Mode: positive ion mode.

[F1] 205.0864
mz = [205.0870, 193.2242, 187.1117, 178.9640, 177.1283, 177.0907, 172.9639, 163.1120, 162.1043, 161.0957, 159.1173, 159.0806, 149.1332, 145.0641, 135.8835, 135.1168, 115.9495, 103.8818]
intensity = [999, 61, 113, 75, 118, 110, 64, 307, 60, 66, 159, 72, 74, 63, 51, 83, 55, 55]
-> Best ion formula, uncertain: C12H13O3+. This scan alone may not settle the call. Eluted at 797 s.

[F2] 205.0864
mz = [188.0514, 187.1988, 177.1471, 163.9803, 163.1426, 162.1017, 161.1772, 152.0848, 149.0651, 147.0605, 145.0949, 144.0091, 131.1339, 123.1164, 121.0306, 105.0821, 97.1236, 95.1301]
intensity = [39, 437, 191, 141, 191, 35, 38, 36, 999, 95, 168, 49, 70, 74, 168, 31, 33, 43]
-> Best ion formula, uncertain: C12H13O3+. This scan alone may not settle the call. Much of the strong signal is not assigned to this ion. Eluted at 798 s.

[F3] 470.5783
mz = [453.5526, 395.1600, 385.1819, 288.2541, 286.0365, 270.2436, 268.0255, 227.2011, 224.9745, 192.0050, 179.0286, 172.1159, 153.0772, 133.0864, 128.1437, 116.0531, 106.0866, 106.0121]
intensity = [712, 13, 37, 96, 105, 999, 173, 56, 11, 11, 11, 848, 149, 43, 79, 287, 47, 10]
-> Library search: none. Formula: undetermined. Precursor loses NH3 to 453.5526. Low-mass fragments fit 153.0772 C6H9N4O+, 128.1437 C8H18N+. Eluted at 807 s.

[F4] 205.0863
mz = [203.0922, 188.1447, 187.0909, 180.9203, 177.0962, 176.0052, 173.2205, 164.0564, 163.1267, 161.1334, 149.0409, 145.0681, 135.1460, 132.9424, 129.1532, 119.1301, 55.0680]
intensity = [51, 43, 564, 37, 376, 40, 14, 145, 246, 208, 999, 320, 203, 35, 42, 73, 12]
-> Best ion formula, uncertain: C12H13O3+. This scan alone may not settle the call. Much of the strong signal is not assigned to this ion. Eluted at 811 s.

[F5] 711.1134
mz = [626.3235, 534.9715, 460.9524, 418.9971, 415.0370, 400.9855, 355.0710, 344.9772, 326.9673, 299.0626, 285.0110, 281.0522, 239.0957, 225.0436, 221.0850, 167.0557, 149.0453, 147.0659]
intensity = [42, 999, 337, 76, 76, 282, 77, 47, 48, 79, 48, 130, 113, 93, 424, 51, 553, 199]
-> Reads as siloxane background ion. Estimated probability 0.95. Eluted at 818 s.

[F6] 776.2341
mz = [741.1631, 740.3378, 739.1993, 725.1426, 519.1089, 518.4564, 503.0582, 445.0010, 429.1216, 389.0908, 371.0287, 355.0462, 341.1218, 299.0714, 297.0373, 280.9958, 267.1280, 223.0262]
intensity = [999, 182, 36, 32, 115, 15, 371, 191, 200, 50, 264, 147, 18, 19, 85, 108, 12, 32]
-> Reads as siloxane background ion. This scan alone may not settle the call. Estimated probability 0.93. Eluted at 821 s.

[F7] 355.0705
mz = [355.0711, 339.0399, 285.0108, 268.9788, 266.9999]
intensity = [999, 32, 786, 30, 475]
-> Reads as siloxane background ion. Estimated probability 0.95. Eluted at 824 s.

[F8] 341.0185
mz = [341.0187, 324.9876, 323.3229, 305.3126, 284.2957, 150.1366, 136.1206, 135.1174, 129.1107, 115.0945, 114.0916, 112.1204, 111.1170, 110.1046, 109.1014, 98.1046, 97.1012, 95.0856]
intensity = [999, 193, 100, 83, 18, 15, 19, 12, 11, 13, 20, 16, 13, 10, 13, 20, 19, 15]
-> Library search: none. Formula: undetermined. Low-mass fragments fit 135.1174 C10H15+, 114.0916 C6H12NO+, 111.1170 C8H15+, 109.1014 C8H13+, 97.1012 C7H13+, 95.0856 C7H11+. Eluted at 827 s.

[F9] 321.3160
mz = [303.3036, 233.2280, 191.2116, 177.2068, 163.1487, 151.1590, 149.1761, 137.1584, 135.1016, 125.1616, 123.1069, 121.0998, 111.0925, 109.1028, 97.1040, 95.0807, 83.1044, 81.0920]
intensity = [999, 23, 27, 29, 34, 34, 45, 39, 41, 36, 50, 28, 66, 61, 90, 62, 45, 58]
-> Composition C22H41O+; not identified further. Eluted at 830 s.

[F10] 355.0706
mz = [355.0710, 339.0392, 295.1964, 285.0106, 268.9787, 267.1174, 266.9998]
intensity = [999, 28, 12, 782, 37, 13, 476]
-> Reads as siloxane background ion. Estimated probability 0.95. Eluted at 834 s.

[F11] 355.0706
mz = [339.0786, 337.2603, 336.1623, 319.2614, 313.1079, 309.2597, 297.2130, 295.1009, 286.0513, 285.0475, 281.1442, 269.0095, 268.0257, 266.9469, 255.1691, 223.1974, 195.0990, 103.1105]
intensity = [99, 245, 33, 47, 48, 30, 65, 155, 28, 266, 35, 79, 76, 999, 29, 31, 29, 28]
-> Reads as siloxane background ion. This scan alone may not settle the call. Estimated probability 0.93. Eluted at 834 s.

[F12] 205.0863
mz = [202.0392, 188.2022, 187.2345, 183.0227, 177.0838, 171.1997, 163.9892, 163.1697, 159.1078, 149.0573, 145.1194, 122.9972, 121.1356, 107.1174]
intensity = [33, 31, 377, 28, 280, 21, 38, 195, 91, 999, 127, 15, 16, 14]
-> Best ion formula, uncertain: C12H13O3+. This scan alone may not settle the call. Much of the strong signal is not assigned to this ion. Eluted at 840 s.

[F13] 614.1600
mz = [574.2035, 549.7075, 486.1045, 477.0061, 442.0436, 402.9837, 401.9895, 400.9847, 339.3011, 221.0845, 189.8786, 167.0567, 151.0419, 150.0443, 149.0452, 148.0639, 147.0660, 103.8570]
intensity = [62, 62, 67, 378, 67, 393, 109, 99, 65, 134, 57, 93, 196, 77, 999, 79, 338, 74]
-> Reads as siloxane background ion. Estimated probability 0.95. Eluted at 841 s.

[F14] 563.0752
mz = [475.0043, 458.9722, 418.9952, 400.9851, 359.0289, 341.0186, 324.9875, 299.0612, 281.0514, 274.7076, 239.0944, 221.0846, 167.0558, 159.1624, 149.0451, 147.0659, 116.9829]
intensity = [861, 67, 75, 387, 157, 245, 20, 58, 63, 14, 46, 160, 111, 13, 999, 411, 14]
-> Reads as siloxane background ion. Estimated probability 0.95. Eluted at 841 s.

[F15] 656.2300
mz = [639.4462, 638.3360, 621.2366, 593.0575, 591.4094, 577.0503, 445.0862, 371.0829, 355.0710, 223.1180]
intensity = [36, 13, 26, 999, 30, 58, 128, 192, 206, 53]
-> Reads as siloxane background ion. This scan alone may not settle the call. Estimated probability 0.93. Eluted at 844 s.

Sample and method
Organism or sample type: Homo sapiens
MS platform: LTQ Velos ETD
Material: cerebrospinal fluid
Method: LC-MS/MS lipidomics, positive mode
Clinical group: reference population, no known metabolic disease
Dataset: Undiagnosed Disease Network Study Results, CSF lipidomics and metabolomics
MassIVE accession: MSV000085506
